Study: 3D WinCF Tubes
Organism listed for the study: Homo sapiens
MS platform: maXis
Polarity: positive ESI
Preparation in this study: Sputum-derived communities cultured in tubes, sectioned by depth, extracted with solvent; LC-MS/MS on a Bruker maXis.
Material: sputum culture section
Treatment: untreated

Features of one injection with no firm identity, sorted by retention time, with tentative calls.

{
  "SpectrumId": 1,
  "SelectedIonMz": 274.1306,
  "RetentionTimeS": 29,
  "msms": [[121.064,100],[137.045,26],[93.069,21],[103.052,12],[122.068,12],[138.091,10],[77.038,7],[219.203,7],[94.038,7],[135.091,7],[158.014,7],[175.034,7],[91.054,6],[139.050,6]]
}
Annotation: By mass alone: 93.069 C7H9+, 91.054 C7H7+.

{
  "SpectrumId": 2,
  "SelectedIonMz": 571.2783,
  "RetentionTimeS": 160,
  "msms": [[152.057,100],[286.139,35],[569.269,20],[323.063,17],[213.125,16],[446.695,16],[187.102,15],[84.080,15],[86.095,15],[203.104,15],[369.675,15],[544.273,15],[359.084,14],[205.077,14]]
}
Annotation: By mass alone: 86.095 C5H12N+, 84.080 C5H10N+.

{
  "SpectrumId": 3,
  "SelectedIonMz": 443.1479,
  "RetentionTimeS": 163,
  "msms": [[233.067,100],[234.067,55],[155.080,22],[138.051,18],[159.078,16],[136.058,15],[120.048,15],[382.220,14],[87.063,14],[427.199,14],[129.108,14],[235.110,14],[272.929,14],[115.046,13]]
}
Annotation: Ion formula probably C26H20N4NaO2+. Another ion of the same compound would help confirm this.

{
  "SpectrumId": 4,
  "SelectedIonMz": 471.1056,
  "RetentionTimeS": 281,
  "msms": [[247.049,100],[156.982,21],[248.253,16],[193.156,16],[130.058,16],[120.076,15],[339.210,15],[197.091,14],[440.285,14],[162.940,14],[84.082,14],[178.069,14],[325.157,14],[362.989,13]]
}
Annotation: Ion formula probably C26H16N4NaO4+. Another ion of the same compound would help confirm this.

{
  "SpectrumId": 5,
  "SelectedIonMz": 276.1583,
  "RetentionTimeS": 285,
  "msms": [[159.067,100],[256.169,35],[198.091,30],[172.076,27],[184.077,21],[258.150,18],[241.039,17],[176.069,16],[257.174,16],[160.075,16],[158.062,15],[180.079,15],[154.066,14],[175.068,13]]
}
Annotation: Likely formula C16H21NO3 ([M+H]+, ion C16H22NO3+). Some main peaks are unassigned, so the spectrum may be mixed.

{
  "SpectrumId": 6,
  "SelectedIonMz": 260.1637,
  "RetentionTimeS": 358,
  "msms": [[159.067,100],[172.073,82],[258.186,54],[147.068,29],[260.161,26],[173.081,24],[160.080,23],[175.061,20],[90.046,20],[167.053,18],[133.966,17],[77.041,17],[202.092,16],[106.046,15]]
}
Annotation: Likely formula C16H21NO2 ([M+H]+, ion C16H22NO2+). Some main peaks are unassigned, so the spectrum may be mixed.

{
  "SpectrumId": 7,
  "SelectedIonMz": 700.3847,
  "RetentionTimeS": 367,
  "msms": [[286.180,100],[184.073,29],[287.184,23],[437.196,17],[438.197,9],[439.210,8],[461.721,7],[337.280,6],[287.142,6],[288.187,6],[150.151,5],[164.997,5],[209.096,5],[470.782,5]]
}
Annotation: Unknown.

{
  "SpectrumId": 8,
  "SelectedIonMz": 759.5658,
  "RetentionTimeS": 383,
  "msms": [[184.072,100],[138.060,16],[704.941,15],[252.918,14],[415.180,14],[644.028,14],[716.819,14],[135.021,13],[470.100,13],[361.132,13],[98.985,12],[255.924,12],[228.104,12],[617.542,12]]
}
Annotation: Ion formula probably C41H80N2O8P+.

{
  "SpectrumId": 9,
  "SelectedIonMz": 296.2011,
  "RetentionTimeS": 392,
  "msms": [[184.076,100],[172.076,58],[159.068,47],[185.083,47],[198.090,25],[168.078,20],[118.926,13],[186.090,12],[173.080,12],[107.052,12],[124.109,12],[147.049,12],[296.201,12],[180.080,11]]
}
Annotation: Formula candidates: C20H26NO+, score 0.88. The first would be C20H25NO as [M+H]+. Assuming C20H26NO+: main product ions: 198.090 C13H12NO+, 186.090 C12H12NO+, 180.080 C13H10N+, 172.076 C11H10NO+.

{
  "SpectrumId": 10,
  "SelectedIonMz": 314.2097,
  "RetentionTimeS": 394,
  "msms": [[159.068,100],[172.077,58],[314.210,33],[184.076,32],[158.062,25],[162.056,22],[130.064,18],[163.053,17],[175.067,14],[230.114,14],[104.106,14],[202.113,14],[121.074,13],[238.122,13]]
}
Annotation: By mass alone: 130.064 C9H8N+, 104.106 C5H14NO+. Commonly read as 130.064 (indole methylene), though other structures fit.

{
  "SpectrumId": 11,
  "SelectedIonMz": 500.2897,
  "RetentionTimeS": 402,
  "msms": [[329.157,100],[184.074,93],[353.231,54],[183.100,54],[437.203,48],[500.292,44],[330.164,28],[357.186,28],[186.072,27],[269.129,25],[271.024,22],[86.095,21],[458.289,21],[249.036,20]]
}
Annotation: By mass alone: 86.095 C5H12N+.

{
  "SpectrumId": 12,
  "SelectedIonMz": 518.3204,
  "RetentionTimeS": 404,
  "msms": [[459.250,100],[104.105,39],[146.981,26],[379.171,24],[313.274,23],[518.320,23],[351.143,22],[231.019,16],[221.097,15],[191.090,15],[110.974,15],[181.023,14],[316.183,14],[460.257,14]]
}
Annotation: A weak lead: LPC 16:0, C24H50NO7P, [M+Na]+. Confidence 0.65.
Peaks: 104.105 C5H14NO+; 146.981 C2H5NaO4P+; 181.023 C3H11NaO5P+; 313.274 C19H37O3+; 459.250 C21H41NaO7P+ (loss of C3H9N); 518.320 C24H50NNaO7P+ (precursor)

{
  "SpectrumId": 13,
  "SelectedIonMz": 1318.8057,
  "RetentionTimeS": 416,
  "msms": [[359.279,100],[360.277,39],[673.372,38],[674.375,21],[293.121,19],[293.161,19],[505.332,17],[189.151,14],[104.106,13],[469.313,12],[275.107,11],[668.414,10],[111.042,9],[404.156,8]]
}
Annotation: Ion formula probably C64H120NO26+. Another ion of the same compound would help confirm this. Confidence 0.74.
Peaks: 275.107 C19H15O2+; 293.121 C12H21O8+; 359.279 C20H39O5+; 404.156 C17H26NO10+

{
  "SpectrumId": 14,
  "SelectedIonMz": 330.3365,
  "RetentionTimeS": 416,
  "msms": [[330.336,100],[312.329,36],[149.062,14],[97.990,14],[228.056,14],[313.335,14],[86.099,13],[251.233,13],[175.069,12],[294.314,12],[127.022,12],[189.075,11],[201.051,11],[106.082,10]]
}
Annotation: Ion formula probably C20H44NO2+.

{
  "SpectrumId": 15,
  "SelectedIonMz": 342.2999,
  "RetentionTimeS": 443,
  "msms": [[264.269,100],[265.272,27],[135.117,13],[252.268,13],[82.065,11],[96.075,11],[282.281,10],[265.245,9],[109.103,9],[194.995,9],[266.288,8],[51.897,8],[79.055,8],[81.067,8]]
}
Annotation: A weak lead: Cer 20:1;O2, C20H39NO3, [M+H]+. Confidence 0.58.
Peaks: 82.065 C5H8N+; 135.117 C10H15+; 252.268 C17H34N+ (loss of C3H6O3); 264.269 C18H34N+ (loss of C2H6O3)

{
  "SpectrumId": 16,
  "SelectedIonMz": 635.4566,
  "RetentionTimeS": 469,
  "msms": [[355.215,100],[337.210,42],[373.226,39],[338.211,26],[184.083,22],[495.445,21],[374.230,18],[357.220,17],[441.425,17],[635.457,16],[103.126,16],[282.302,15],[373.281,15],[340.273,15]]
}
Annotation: Not annotated.

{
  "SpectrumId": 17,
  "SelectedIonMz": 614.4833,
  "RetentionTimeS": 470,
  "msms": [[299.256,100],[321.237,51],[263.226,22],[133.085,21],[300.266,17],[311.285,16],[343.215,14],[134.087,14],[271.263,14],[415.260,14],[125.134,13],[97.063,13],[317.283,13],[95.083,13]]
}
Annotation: Ion formula probably C31H68NO10+. A better scan would help confirm this.

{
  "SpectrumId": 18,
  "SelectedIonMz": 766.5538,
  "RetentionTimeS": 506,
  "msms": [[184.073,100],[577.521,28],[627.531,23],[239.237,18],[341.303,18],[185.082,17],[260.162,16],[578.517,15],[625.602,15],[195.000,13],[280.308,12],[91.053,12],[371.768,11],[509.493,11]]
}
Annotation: Ion formula probably C40H81NO10P+. A better scan would help confirm this. Confidence 0.65.
Peaks: 91.053 C7H7+; 239.237 C16H31O+; 260.162 C16H22NO2+; 341.303 C21H41O3+; 509.493 C33H65O3+; 577.521 C37H69O4+

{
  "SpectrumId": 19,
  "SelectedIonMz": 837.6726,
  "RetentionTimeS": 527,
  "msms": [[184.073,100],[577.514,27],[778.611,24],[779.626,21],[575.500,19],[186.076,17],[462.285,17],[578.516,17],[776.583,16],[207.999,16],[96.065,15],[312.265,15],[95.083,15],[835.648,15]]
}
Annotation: Unassigned.

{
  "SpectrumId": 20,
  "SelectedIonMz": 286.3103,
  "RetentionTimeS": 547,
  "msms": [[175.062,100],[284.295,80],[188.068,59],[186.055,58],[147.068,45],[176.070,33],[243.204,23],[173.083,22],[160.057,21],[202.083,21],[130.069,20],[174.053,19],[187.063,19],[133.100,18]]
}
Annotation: Ion formula probably C18H40NO+. A better scan would help confirm this. Some main peaks are unassigned, so the spectrum may be mixed.

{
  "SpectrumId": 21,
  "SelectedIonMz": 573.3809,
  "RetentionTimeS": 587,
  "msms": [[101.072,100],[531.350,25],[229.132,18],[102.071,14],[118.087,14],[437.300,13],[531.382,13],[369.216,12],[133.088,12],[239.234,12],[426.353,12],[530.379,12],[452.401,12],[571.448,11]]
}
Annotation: By mass alone: 118.087 C5H12NO2+, 101.072 C4H9N2O+.

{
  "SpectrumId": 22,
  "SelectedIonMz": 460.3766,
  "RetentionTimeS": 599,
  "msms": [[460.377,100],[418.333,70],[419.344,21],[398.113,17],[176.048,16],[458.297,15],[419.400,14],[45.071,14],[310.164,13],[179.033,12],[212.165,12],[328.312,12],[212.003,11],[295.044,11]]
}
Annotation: By mass alone: 45.071 C3H9+. Formula candidates: C29H50NO3+, score 0.12.

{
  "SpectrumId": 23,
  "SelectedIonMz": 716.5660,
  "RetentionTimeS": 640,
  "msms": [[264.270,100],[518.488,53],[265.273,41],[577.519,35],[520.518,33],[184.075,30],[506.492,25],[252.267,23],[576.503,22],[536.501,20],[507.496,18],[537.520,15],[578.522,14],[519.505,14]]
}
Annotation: Neutral losses: C6H12O6 to 536.501.

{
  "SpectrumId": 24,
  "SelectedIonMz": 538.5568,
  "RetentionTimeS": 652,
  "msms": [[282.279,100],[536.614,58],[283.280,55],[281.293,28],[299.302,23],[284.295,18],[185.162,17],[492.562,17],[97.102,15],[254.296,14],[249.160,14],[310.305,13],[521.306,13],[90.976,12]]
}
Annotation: By mass alone: 97.102 C7H13+.

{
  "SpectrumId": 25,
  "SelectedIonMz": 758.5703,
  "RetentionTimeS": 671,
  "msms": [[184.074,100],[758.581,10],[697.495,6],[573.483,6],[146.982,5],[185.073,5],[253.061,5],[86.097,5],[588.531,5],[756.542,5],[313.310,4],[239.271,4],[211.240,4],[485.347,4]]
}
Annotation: Likely formula C42H80NO8P ([M+H]+, ion C42H81NO8P+). Likely class: Glycerophospholipids. Confidence 0.98.
Peaks: 86.097 C5H12N+; 253.061 C12H14O4P+; 573.483 C37H65O4+; 588.531 C38H70NO3+

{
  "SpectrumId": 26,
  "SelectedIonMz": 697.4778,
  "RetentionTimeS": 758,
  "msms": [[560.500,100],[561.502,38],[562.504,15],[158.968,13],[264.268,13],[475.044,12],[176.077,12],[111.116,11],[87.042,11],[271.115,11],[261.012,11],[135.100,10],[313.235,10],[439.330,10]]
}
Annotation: By mass alone: 135.100 C6H15O3+, 111.116 C8H15+.

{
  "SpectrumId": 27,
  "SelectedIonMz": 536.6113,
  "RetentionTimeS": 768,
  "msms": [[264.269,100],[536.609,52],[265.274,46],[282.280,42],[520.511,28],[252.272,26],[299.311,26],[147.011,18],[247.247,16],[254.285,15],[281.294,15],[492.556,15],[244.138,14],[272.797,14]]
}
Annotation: Ion formula probably C37H78N+. Some main peaks are unassigned, so the spectrum may be mixed.

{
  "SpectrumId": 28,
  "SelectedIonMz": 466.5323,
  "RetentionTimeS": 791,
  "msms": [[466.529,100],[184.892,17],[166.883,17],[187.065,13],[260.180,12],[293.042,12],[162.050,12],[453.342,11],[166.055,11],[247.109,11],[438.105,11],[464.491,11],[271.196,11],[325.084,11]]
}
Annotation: Ion formula probably C32H68N+. A better scan would help confirm this. Some main peaks are unassigned, so the spectrum may be mixed.

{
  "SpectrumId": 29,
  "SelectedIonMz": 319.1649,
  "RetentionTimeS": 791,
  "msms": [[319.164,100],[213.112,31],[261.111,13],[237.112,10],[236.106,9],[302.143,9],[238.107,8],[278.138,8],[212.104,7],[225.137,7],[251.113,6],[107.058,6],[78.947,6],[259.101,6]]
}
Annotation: Formula candidates: C17H23N2O4+, score 0.30.

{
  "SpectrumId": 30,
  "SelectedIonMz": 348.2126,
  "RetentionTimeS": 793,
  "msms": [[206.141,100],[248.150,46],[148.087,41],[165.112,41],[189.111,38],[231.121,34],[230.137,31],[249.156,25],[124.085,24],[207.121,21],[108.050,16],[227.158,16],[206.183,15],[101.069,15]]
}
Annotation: By mass alone: 101.069 C4H9N2O+. Formula candidates: C15H30N3O6+, score 0.12.

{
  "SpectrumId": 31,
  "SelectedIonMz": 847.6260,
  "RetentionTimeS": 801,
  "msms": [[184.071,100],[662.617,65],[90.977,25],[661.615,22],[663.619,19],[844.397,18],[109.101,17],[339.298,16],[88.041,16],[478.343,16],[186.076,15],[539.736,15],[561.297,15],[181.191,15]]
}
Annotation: Probably PS 40:1, C46H88NO10P, as [M+H]+. What was isolated is the M+1 isotope of that ion. Confidence 0.73.
